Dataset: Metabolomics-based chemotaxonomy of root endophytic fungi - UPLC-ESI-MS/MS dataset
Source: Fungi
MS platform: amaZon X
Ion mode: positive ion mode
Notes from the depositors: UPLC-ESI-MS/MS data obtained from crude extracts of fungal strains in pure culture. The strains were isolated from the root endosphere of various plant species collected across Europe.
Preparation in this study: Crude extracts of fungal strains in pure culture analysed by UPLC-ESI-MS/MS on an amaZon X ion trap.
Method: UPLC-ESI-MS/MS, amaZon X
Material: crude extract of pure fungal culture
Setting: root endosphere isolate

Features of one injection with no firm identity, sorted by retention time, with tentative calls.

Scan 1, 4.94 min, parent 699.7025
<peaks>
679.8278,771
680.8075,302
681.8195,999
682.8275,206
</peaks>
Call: Likely inorganic or metal-containing ion. Estimated probability 0.65.

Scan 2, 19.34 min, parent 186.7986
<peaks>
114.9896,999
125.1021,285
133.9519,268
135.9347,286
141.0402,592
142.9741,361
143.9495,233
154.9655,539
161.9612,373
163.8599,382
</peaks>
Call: Likely inorganic or metal-containing ion. Estimated probability 0.65.
